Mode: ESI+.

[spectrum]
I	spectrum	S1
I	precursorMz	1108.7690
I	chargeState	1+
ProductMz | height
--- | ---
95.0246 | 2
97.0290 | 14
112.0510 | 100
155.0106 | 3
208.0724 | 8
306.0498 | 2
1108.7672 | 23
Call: By mass alone: 112.0510 C4H6N3O+, 97.0290 C5H5O2+. RT 2329 s.

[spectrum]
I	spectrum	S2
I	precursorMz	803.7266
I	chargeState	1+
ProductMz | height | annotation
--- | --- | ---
57.0708 | 90 | C4H9+
69.0707 | 7 | C5H9+
71.0864 | 100 | C5H11+
83.0863 | 12 | C6H11+
85.1019 | 73 | C6H13+
97.1019 | 10 | C7H13+
99.1175 | 20 | C7H15+
111.1172 | 15 | C8H15+
113.1328 | 13 | C8H17+
155.0108 | 7 | C3H8O5P+
173.0220 | 10 | C3H10O6P+
184.7769 | 6 | 
239.1750 | 7 | 
339.3611 | 7 | 
343.2372 | 8 | 
409.4376 | 7 | 
710.5688 | 10 | 
803.7275 | 33 | C48H100O6P+ precursor
Call: Best ion formula, uncertain: C48H100O6P+. Confidence 0.56. RT 2329 s.

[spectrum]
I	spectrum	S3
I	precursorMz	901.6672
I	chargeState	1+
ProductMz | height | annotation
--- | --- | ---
71.0865 | 100 | C5H11+
81.0707 | 10 | C6H9+
83.0863 | 18 | C6H11+
85.1019 | 81 | C6H13+
97.1014 | 21 | C7H13+
99.1174 | 20 | C7H15+
111.1173 | 21 | C8H15+
113.1330 | 14 | C8H17+
169.0266 | 19 | C4H10O5P+
185.0638 | 16 | 
185.0807 | 15 | 
241.2698 | 10 | 
248.9933 | 77 | C4H11O8P2+
599.5023 | 21 | 
621.4854 | 42 | 
711.8741 | 13 | 
733.6437 | 11 | C43H91O4P2+
883.6422 | 33 | 
Call: Ion C47H99O11P2+, likely [M+H]+ of C47H98O11P2; structure open. Confidence 0.75. RT 2330 s.
Ranked candidates for C47H98O11P2 [M+H]+: PGP-Me, COP(=O)(O)OCC(O)COP(=O)(O)OCC(COCCC(C)CCCC(C)CCCC(C)CCCC(C)C)OCCC(C)CCCC(C)CCCC(C)CCCC(C)C 53%; something else 47%

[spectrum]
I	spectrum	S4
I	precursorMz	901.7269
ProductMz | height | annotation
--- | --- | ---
69.0706 | 3 | C5H9+
71.0865 | 20 | C5H11+
83.0863 | 6 | C6H11+
85.1019 | 17 | C6H13+
97.1017 | 4 | C7H13+
99.1173 | 4 | C7H15+
109.1013 | 3 | C8H13+
111.1172 | 5 | C8H15+
113.1330 | 3 | C8H17+
127.1488 | 3 | C9H19+
248.9921 | 21 | 
599.5035 | 5 | C37H68NaO4+
615.6033 | 3 | 
621.4823 | 9 | 
710.5649 | 3 | 
733.6437 | 3 | 
883.6489 | 8 | 
901.7273 | 100 | C57H98NaO6+ precursor
Call: Ion formula C57H98NaO6+; adduct and structure open. Class: Glycerolipids. Confidence 1.00. RT 2330 s.

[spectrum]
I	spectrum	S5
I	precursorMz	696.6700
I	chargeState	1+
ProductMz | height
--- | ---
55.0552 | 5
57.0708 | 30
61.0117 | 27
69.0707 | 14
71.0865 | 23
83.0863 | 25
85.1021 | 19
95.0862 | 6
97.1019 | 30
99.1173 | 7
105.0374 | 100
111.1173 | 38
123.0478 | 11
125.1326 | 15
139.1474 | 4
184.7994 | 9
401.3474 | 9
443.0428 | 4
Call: By mass alone: 125.1326 C9H17+, 111.1173 C8H15+, 99.1173 C7H15+, 97.1019 C7H13+, 95.0862 C7H11+, 85.1021 C6H13+, 83.0863 C6H11+, 69.0707 C5H9+. RT 2334 s.

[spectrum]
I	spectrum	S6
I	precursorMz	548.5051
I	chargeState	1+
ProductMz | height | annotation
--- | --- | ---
57.0707 | 6 | C4H9+
71.0863 | 6 | C5H11+
85.1018 | 4 | 
107.0496 | 80 | C7H7O+
149.0599 | 100 | C9H9O2+
163.1118 | 10 | C11H15O+
167.0704 | 43 | C9H11O3+
205.1225 | 6 | C13H17O2+
219.1745 | 4 | 
419.3522 | 60 | 
475.4146 | 26 | 
Call: [M+NH4]+ of C35H62O3; probably Irganox 1076, CCCCCCCCCCCCCCCCCCOC(=O)CCc1cc(C(C)(C)C)c(O)c(C(C)(C)C)c1 or a near isomer. Class: Fatty Acyls. Confidence 0.73. RT 2335 s.
Ranked candidates for C35H62O3 [M+NH4]+: Irganox 1076, CCCCCCCCCCCCCCCCCCOC(=O)CCc1cc(C(C)(C)C)c(O)c(C(C)(C)C)c1 73%; octadecyl 3-(2,3-ditert-butyl-4-hydroxyphenyl)propanoate, CCCCCCCCCCCCCCCCCCOC(=O)CCc1ccc(O)c(C(C)(C)C)c1C(C)(C)C 5%; something else 22%

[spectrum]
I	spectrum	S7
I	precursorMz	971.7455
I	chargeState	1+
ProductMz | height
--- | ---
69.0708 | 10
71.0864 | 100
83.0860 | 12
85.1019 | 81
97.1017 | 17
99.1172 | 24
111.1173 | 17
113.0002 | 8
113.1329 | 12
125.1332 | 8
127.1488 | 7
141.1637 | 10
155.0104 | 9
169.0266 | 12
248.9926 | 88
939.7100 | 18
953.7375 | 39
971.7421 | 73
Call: Mass differences fit H2O to 953.7375. By mass alone: 127.1488 C9H19+, 125.1332 C9H17+, 113.1329 C8H17+, 111.1173 C8H15+, 99.1172 C7H15+, 97.1017 C7H13+, 85.1019 C6H13+, 83.0860 C6H11+. RT 2336 s.

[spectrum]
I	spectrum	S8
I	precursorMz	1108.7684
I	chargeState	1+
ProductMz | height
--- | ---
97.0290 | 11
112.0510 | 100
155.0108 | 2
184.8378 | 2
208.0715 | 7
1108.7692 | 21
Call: By mass alone: 112.0510 C4H6N3O+, 97.0290 C5H5O2+. RT 2336 s.

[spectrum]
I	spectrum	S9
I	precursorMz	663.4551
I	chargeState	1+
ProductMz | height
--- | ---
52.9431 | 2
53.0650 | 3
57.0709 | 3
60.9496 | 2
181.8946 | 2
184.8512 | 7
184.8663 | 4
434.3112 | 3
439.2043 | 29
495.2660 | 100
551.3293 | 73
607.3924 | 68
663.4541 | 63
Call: [M+H]+ of C42H63O4P, probably Tris(2,4-di-tert-butylphenyl)phosphate, CC(C)(C)c1ccc(OP(=O)(Oc2ccc(C(C)(C)C)cc2C(C)(C)C)Oc2ccc(C(C)(C)C)cc2C(C)(C)C)c(C(C)(C)C)c1. RT 2336 s.

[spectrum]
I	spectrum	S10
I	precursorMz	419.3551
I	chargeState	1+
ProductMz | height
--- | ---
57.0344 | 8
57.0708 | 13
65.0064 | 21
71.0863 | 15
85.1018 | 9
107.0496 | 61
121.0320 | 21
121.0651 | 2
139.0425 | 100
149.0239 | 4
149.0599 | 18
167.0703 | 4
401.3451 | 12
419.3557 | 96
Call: Mass differences fit H2O to 401.3451. By mass alone: 107.0496 C7H7O+, 85.1018 C6H13+, 71.0863 C5H11+. RT 2339 s.

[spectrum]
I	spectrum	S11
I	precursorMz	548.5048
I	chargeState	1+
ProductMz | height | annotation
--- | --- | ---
57.0708 | 7 | C4H9+
71.0863 | 5 | C5H11+
85.1017 | 4 | C6H13+
107.0496 | 84 | C7H7O+
121.0648 | 2 | 
149.0599 | 100 | C9H9O2+
163.1118 | 11 | C11H15O+
167.0705 | 44 | C9H11O3+
205.1228 | 5 | C13H17O2+
219.1742 | 3 | 
419.3521 | 58 | 
475.4149 | 24 | 
Call: [M+NH4]+ of C35H62O3; probably Irganox 1076, CCCCCCCCCCCCCCCCCCOC(=O)CCc1cc(C(C)(C)C)c(O)c(C(C)(C)C)c1 or a near isomer. Class: Fatty Acyls. Confidence 0.73. RT 2342 s.
Ranked candidates for C35H62O3 [M+NH4]+: Irganox 1076, CCCCCCCCCCCCCCCCCCOC(=O)CCc1cc(C(C)(C)C)c(O)c(C(C)(C)C)c1 73%; octadecyl 3-(2,3-ditert-butyl-4-hydroxyphenyl)propanoate, CCCCCCCCCCCCCCCCCCOC(=O)CCc1ccc(O)c(C(C)(C)C)c1C(C)(C)C 5%; something else 22%

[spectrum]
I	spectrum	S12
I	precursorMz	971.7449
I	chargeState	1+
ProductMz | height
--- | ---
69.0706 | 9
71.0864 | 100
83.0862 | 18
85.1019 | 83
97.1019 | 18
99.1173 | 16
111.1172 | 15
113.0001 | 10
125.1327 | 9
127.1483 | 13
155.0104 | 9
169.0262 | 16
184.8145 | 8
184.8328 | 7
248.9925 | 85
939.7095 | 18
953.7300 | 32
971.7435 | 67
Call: By mass alone: 127.1483 C9H19+, 125.1327 C9H17+, 111.1172 C8H15+, 99.1173 C7H15+, 97.1019 C7H13+, 85.1019 C6H13+, 83.0862 C6H11+, 71.0864 C5H11+, 69.0706 C5H9+. RT 2342 s.

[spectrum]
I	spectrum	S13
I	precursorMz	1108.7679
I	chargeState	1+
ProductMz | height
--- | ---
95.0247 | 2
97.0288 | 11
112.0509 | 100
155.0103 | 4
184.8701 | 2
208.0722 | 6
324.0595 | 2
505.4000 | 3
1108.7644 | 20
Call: By mass alone: 112.0509 C4H6N3O+, 97.0288 C5H5O2+. RT 2344 s.

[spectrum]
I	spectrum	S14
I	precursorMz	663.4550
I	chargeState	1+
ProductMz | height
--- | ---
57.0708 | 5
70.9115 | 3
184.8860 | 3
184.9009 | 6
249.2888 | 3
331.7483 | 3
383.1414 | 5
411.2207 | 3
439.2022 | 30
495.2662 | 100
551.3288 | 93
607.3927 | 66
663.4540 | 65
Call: Ion formula C42H64O4P+; adduct and structure open. RT 2344 s.

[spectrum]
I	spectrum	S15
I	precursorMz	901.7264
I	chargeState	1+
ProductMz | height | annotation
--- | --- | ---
69.0707 | 5 | C5H9+
71.0863 | 34 | C5H11+
83.0859 | 5 | C6H11+
85.1019 | 27 | C6H13+
97.1017 | 6 | C7H13+
99.1172 | 13 | C7H15+
111.1173 | 6 | C8H15+
113.1331 | 7 | C8H17+
169.0268 | 6 | C9H6NaO2+
185.0283 | 6 | 
185.0435 | 8 | C6H10NaO5+
248.9926 | 41 | 
599.5056 | 8 | 
621.4852 | 10 | 
733.6376 | 5 | C46H85O6+
869.6366 | 4 | 
883.6477 | 10 | 
901.7288 | 100 | C57H98NaO6+ precursor
Call: Ion formula C57H98NaO6+; adduct and structure open. Class: Glycerolipids. Confidence 1.00. RT 2345 s.

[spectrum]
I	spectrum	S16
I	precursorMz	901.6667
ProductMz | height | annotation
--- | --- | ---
69.0708 | 10 | C5H9+
71.0864 | 100 | C5H11+
85.1019 | 71 | C6H13+
97.1017 | 14 | C7H13+
99.1176 | 18 | C7H15+
111.1173 | 9 | C8H15+
127.1483 | 15 | C9H19+
141.1643 | 17 | C10H21+
169.0267 | 12 | C4H10O5P+
185.0468 | 26 | 
220.1495 | 9 | 
248.9927 | 72 | C4H11O8P2+
272.6949 | 9 | 
599.5037 | 19 | 
621.4855 | 17 | 
733.6519 | 16 | C43H90O6P+
869.6332 | 15 | 
883.6490 | 31 | 
Call: Tentatively PGP-Me, COP(=O)(O)OCC(O)COP(=O)(O)OCC(COCCC(C)CCCC(C)CCCC(C)CCCC(C)C)OCCC(C)CCCC(C)CCCC(C)CCCC(C)C or a related isomer (C47H98O11P2, [M+H]+). Confidence 0.51. RT 2346 s.
Ranked candidates for C47H98O11P2 [M+H]+: PGP-Me, COP(=O)(O)OCC(O)COP(=O)(O)OCC(COCCC(C)CCCC(C)CCCC(C)CCCC(C)C)OCCC(C)CCCC(C)CCCC(C)CCCC(C)C 51%; something else 49%

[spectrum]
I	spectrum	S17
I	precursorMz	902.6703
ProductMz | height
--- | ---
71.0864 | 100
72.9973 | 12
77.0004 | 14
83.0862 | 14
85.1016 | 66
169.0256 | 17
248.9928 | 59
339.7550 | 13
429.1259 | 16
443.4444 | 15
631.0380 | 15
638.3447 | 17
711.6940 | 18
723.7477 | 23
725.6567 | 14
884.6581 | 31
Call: Ion C47H99O11P2+, likely [M+H]+ of C47H98O11P2; structure open. The selected precursor is its M+1 isotope peak. Confidence 0.73. RT 2346 s.

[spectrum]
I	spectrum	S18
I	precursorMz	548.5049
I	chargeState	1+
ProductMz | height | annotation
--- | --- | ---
57.0708 | 6 | C4H9+
71.0863 | 5 | C5H11+
85.1019 | 4 | 
107.0496 | 84 | C7H7O+
121.0649 | 2 | 
149.0599 | 100 | C9H9O2+
163.1119 | 12 | C11H15O+
167.0705 | 46 | C9H11O3+
205.1225 | 7 | C13H17O2+
219.1745 | 4 | 
419.3522 | 59 | 
475.4147 | 28 | 
Call: [M+NH4]+ of C35H62O3; probably Irganox 1076, CCCCCCCCCCCCCCCCCCOC(=O)CCc1cc(C(C)(C)C)c(O)c(C(C)(C)C)c1 or a near isomer. Class: Fatty Acyls. Confidence 0.73. RT 2349 s.
Ranked candidates for C35H62O3 [M+NH4]+: Irganox 1076, CCCCCCCCCCCCCCCCCCOC(=O)CCc1cc(C(C)(C)C)c(O)c(C(C)(C)C)c1 73%; octadecyl 3-(2,3-ditert-butyl-4-hydroxyphenyl)propanoate, CCCCCCCCCCCCCCCCCCOC(=O)CCc1ccc(O)c(C(C)(C)C)c1C(C)(C)C 5%; something else 22%

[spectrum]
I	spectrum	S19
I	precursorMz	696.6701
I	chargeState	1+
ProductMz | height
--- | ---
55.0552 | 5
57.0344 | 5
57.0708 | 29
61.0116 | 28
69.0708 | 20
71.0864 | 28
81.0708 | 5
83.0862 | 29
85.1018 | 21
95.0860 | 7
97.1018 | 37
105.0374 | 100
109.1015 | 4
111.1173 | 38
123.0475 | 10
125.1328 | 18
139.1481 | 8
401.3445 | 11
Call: By mass alone: 125.1328 C9H17+, 111.1173 C8H15+, 97.1018 C7H13+, 95.0860 C7H11+, 85.1018 C6H13+, 83.0862 C6H11+, 81.0708 C6H9+. RT 2349 s.

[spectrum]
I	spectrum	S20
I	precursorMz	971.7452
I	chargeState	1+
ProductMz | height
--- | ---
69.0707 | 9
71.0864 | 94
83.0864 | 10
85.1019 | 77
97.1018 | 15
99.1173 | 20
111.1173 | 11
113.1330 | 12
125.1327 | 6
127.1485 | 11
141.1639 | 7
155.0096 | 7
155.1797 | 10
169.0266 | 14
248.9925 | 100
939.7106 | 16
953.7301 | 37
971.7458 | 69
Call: By mass alone: 155.1797 C11H23+, 127.1485 C9H19+, 125.1327 C9H17+, 113.1330 C8H17+, 111.1173 C8H15+, 99.1173 C7H15+, 97.1018 C7H13+, 85.1019 C6H13+, 83.0864 C6H11+, 71.0864 C5H11+, 69.0707 C5H9+. RT 2349 s.

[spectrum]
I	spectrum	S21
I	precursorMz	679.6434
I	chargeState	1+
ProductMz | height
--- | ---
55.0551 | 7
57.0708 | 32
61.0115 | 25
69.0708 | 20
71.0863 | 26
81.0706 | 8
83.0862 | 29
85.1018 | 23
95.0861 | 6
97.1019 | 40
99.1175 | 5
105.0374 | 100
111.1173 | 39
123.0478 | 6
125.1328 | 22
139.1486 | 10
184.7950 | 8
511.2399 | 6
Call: By mass alone: 139.1486 C10H19+, 125.1328 C9H17+, 111.1173 C8H15+, 99.1175 C7H15+, 97.1019 C7H13+, 95.0861 C7H11+, 85.1018 C6H13+, 83.0862 C6H11+, 81.0706 C6H9+, 71.0863 C5H11+. Ranked ion formulas (unconfirmed): C44H87O2S+ (score 0.28, explains 67%). RT 2349 s.

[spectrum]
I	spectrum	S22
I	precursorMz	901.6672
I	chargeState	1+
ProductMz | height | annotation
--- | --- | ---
71.0863 | 100 | C5H11+
83.0860 | 11 | C6H11+
85.1018 | 69 | C6H13+
97.1016 | 12 | C7H13+
102.9705 | 8 | 
111.1169 | 9 | C8H15+
168.2063 | 10 | 
169.0253 | 15 | 
185.0451 | 17 | C8H9O5+
185.0607 | 17 | C12H9O2+
205.1182 | 9 | 
229.0446 | 9 | 
248.9926 | 85 | C4H11O8P2+
339.3624 | 9 | 
621.4703 | 11 | 
711.8265 | 13 | 
751.0770 | 11 | 
883.6490 | 26 | 
Call: Ion C47H99O11P2+, likely [M+H]+ of C47H98O11P2; structure open. This scan alone may not settle the call. Confidence 0.74. RT 2353 s.
Ranked candidates for C47H98O11P2 [M+H]+: PGP-Me, COP(=O)(O)OCC(O)COP(=O)(O)OCC(COCCC(C)CCCC(C)CCCC(C)CCCC(C)C)OCCC(C)CCCC(C)CCCC(C)CCCC(C)C 38%; something else 62%

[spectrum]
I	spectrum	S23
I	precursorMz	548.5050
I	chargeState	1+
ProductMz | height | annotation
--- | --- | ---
57.0708 | 6 | C4H9+
71.0863 | 4 | C5H11+
85.1018 | 4 | C6H13+
107.0496 | 86 | C7H7O+
121.0651 | 2 | 
149.0599 | 100 | C9H9O2+
163.1119 | 11 | C11H15O+
167.0705 | 46 | C9H11O3+
205.1224 | 7 | C13H17O2+
219.1744 | 3 | 
419.3523 | 63 | 
475.4149 | 30 | 
Call: [M+NH4]+ of C35H62O3; probably Irganox 1076, CCCCCCCCCCCCCCCCCCOC(=O)CCc1cc(C(C)(C)C)c(O)c(C(C)(C)C)c1 or a near isomer. Class: Fatty Acyls. Confidence 0.73. RT 2355 s.
Ranked candidates for C35H62O3 [M+NH4]+: Irganox 1076, CCCCCCCCCCCCCCCCCCOC(=O)CCc1cc(C(C)(C)C)c(O)c(C(C)(C)C)c1 73%; octadecyl 3-(2,3-ditert-butyl-4-hydroxyphenyl)propanoate, CCCCCCCCCCCCCCCCCCOC(=O)CCc1ccc(O)c(C(C)(C)C)c1C(C)(C)C 5%; something else 22%

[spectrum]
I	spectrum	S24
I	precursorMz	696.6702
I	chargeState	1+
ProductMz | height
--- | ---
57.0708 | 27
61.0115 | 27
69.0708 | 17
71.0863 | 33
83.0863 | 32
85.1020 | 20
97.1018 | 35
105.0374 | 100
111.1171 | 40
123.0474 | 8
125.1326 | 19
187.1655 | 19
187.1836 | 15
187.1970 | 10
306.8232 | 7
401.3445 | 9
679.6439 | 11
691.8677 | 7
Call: By mass alone: 125.1326 C9H17+, 111.1171 C8H15+, 97.1018 C7H13+, 85.1020 C6H13+, 83.0863 C6H11+, 71.0863 C5H11+. Ranked ion formulas (unconfirmed): C44H90NO2S+ (score 0.08, explains 55%). RT 2355 s.

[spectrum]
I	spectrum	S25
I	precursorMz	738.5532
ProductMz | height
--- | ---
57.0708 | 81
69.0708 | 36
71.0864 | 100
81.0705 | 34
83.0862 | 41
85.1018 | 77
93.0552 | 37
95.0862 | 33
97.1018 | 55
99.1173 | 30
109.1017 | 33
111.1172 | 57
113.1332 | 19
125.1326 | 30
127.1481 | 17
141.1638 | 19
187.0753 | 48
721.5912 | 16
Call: By mass alone: 125.1326 C9H17+, 113.1332 C8H17+, 111.1172 C8H15+, 109.1017 C8H13+, 99.1173 C7H15+, 97.1018 C7H13+, 95.0862 C7H11+, 93.0552 C3H9O3+, 85.1018 C6H13+, 83.0862 C6H11+, 81.0705 C6H9+. RT 2356 s.

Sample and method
Sample origin: Halapricum desulfurican
MS platform: Q Exactive
Study design: Intact polar lipids of haloarchaea isolated from hypersaline lakes were profiled by LC-MS/MS. Each species or strain was run once, so the design compares organisms without replicates.
Strain: HSR12-1
Material: archaeal cells, intact polar lipids
Project: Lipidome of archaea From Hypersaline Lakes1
